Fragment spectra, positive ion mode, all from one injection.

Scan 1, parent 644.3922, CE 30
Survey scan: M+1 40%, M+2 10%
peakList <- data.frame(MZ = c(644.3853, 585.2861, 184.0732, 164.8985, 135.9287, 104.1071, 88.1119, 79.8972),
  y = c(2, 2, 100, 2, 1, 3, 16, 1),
  assignment = c("C33H59NO9P+ precursor", NA, "C5H15NO4P+", NA, NA, NA, "C5H14N+", NA))
Result: Tentative composition C33H59NO9P+. RT 2.9 min.

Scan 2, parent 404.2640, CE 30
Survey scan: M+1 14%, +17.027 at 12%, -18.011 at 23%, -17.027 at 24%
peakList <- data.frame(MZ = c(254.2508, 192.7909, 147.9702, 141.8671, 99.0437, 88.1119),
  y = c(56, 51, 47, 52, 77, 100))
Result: Tentative composition C20H38NO7+. This scan alone may not settle the call. Much of the strong signal is not assigned to this ion. RT 2.8 min.

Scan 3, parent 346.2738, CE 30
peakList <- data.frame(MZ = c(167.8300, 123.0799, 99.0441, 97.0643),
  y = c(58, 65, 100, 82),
  assignment = c(NA, "C8H11O+", "C5H7O2+", "C6H9O+"))
Result: Tentative composition C22H36NO2+. Likely class: Steroids and steroid derivatives. The spectrum may be mixed. RT 2.9 min.

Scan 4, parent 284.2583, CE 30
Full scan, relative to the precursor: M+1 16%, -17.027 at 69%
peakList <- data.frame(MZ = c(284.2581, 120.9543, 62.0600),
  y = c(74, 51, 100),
  assignment = c("C17H34NO2+ precursor", NA, "C2H8NO+"))
Result: Ion formula C17H34NO2+; adduct and structure open. This scan alone may not settle the call. RT 2.9 min.

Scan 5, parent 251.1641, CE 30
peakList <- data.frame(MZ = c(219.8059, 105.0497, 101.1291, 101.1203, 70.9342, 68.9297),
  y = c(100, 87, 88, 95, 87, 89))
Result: Tentative composition C15H23O3+. This scan alone may not settle the call. Much of the strong signal is not assigned to this ion. The spectrum may be mixed. RT 2.9 min.

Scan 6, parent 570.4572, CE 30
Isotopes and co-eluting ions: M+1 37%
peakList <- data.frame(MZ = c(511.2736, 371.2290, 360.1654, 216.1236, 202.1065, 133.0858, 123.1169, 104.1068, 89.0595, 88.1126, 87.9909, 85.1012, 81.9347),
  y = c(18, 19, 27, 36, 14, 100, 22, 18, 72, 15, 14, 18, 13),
  assignment = c(NA, NA, NA, "C10H18NO4+", "C9H16NO4+", "C6H13O3+", "C9H15+", NA, "C4H9O2+", NA, NA, "C6H13+", NA))
Result: Ion formula C29H64NO9+; adduct and structure open. Likely class: Organooxygen compounds. This scan alone may not settle the call. RT 2.9 min.

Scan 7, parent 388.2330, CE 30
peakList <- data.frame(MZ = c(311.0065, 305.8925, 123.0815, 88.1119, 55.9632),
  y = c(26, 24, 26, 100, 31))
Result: Tentative composition C19H34NO7+. Another ion of the same compound would help confirm this. The spectrum may be mixed. RT 2.8 min.

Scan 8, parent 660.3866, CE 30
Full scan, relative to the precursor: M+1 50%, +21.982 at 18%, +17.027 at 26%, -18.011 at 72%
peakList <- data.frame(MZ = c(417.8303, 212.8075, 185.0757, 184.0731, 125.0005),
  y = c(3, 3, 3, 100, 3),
  assignment = c(NA, NA, NA, "C5H15NO4P+", NA))
Result: Tentative composition C33H59NO10P+. RT 2.8 min.

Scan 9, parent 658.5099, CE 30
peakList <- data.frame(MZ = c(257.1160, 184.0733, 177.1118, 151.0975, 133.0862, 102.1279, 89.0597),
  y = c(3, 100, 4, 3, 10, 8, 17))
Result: Fragments with one fitting formula: 102.1279 C6H16N+, 89.0597 C4H9O2+. Often a marker: 89.0597 (polyethylene glycol unit); isomers are possible. The spectrum may be mixed. RT 2.8 min.

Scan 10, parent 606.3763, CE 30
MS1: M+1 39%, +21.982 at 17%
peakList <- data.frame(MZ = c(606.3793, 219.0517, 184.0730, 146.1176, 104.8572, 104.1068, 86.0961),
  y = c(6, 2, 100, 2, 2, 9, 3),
  assignment = c("C30H57NO9P+ precursor", NA, "C5H15NO4P+", NA, NA, "C5H14NO+", NA))
Result: A weak lead: PC 22:2;O, C30H56NO9P, [M+H]+. RT 2.8 min.

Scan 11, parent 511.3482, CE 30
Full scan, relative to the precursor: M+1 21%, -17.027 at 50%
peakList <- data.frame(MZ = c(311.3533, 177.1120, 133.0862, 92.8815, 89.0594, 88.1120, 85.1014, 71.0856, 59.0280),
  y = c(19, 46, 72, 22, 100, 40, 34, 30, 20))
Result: Fragments with one fitting formula: 89.0594 C4H9O2+, 88.1120 C5H14N+, 85.1014 C6H13+, 71.0856 C5H11+. Often a marker: 89.0594 (polyethylene glycol unit); isomers are possible. RT 2.9 min.

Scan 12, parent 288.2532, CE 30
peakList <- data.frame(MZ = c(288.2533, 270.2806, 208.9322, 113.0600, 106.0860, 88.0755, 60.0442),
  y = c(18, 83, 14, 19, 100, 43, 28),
  assignment = c("C16H34NO3+ precursor", NA, NA, "C6H9O2+ loss of C10H25NO", "C4H12NO2+ loss of C12H22O", "C4H10NO+", "C2H6NO+"))
Result: Likely Lauryl diethanolamide, CCCCCCCCCCCC(=O)N(CCO)CCO or a close isomer (C16H33NO3, [M+H]+). The spectrum may be mixed. RT 2.8 min.
Chance of each structure for C16H33NO3 [M+H]+: Lauryl diethanolamide, CCCCCCCCCCCC(=O)N(CCO)CCO: 74%; not listed: 26%

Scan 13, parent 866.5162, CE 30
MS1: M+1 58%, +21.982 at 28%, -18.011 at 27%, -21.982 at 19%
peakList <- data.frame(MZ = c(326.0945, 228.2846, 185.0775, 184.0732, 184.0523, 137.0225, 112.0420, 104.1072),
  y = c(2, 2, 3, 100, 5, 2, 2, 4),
  assignment = c(NA, NA, NA, "C5H15NO4P+", NA, NA, NA, NA))
Result: Tentative composition C46H77NO12P+. RT 2.8 min.
Chance of each structure for C46H76NO12P [M+H]+: CCC=CCC(O)C=CC=CC=CC=CC(O)C(O)CCCC(=O)OCC(COP(=O)([O-])OCC[N+](C)(C)C)OC(=O)CCCCCCCCc1oc(CCC)c(C)c1C: 22%; CCC=CCC(O)C=CC=CC=CC=CC(O)C(O)CCCC(=O)OC(COC(=O)CCCCCCCCc1oc(CCC)c(C)c1C)COP(=O)([O-])OCC[N+](C)(C)C: 20%; not listed: 58%

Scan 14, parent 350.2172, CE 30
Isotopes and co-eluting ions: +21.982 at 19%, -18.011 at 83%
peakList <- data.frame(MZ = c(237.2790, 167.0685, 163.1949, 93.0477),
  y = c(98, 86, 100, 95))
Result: Tentative composition C16H32NO7+. This scan alone may not settle the call. Much of the strong signal is not assigned to this ion. RT 2.9 min.

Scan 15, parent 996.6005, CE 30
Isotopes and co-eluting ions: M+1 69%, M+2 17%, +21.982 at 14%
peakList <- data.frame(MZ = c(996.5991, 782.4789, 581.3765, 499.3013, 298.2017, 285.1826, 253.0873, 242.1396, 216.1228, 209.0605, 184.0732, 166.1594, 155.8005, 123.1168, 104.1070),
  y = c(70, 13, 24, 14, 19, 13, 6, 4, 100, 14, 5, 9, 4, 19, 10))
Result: Fragments with one fitting formula: 123.1168 C9H15+, 104.1070 C5H14NO+. RT 2.8 min.

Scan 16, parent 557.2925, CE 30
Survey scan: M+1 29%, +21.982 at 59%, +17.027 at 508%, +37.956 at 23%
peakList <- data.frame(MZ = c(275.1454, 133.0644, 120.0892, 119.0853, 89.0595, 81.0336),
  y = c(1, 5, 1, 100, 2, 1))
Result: Candidate ion formulas, none certain: C32H45O6S+ (score 0.15, explains 93%). Fragments with one fitting formula: 119.0853 C9H11+. RT 2.9 min.

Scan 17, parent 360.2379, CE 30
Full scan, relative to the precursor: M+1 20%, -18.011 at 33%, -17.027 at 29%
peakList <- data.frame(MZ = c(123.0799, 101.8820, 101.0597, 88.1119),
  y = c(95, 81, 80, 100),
  assignment = c("C8H11O+", NA, "C5H9O2+", "C5H14N+"))
Result: Tentative composition C18H34NO6+. RT 2.9 min.

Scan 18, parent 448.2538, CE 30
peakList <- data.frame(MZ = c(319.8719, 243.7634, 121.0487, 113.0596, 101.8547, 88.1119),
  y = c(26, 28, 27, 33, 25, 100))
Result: Candidate ion formulas, none certain: C21H38NO9+ (score 0.15, explains 43%). Fragments with one fitting formula: 113.0596 C6H9O2+, 88.1119 C5H14N+. The spectrum may be mixed. RT 2.8 min.

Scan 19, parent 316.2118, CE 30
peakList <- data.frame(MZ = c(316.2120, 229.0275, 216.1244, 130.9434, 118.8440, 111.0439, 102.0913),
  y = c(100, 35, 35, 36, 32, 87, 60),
  assignment = c("C16H30NO5+ precursor", NA, NA, NA, NA, "C6H7O2+", "C5H12NO+"))
Result: Ion formula C16H30NO5+; adduct and structure open. This scan alone may not settle the call. The spectrum may be mixed. RT 2.8 min.

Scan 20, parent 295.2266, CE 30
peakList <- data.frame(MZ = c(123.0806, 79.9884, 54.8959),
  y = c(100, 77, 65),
  assignment = c("C8H11O+ loss of C10H20O2", "C4O2+•", NA))
Result: Ion formula C18H31O3+; adduct and structure open. This scan alone may not settle the call. The spectrum may be mixed. RT 2.9 min.
Chance of each structure for C18H30O3 [M+H]+: 2-[3-ethyl-5-(4-ethyl-2-methylheptyl)furan-2-yl]acetic acid, CCCC(CC)CC(C)Cc1cc(CC)c(CC(=O)O)o1: 7%; CCCCC(C)CC1(CC)C=C(CC)C(=CC(=O)OC)O1: 6%; not listed: 87%

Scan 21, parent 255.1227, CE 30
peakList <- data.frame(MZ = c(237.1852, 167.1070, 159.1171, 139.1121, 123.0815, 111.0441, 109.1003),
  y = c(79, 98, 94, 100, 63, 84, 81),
  assignment = c(NA, "C10H15O2+ loss of C3H4O3", "C12H15+ loss of CH4O5", "C9H15O+ loss of C4H4O4", NA, "C6H7O2+ loss of C7H12O3", "C8H13+ loss of C5H6O5"))
Result: Ion formula C13H19O5+; adduct and structure open. This scan alone may not settle the call. The spectrum may be mixed. RT 2.9 min.

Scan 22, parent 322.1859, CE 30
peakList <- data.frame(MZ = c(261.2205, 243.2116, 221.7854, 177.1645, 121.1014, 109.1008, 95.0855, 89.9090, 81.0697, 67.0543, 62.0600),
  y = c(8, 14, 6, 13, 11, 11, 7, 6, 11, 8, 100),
  assignment = c(NA, NA, NA, NA, "C9H13+", "C8H13+", "C7H11+", NA, "C6H9+", "C5H7+", "C2H8NO+"))
Result: Tentative composition C14H28NO7+. The spectrum may be mixed. RT 2.8 min.

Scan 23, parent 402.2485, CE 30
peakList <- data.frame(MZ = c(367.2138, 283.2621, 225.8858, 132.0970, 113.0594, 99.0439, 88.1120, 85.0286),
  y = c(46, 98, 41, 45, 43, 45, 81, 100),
  assignment = c(NA, "C18H35O2+ loss of C2HNO5", NA, NA, "C6H9O2+", "C5H7O2+", "C5H14N+", "C4H5O2+"))
Result: Tentative composition C20H36NO7+. Another ion of the same compound would help confirm this. The spectrum may be mixed. RT 2.8 min.

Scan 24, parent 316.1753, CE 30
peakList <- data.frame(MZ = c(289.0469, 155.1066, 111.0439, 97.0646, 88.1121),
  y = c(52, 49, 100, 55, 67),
  assignment = c(NA, "C9H15O2+ loss of C6H11NO4", "C6H7O2+", "C6H9O+", "C5H14N+"))
Result: Tentative composition C15H26NO6+. The spectrum may be mixed. RT 2.9 min.

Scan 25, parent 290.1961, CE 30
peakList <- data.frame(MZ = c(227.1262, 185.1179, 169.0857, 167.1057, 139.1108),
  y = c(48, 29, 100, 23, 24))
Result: Tentative composition C14H28NO5+. This scan alone may not settle the call. The spectrum may be mixed. RT 2.8 min.

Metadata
Organism: Caenorhabditis elegans
Mass spectrometer: Thermo Orbitrap ID-X Tribrid
Sample metadata: method: positive mode lipidomics, C18; genotype: wild type; material: whole worms (day 1 adults); medium: NGM plates with OP50, 51 mM NaCl; time: day 1 adult; sample source: C.Elegans tissue
Data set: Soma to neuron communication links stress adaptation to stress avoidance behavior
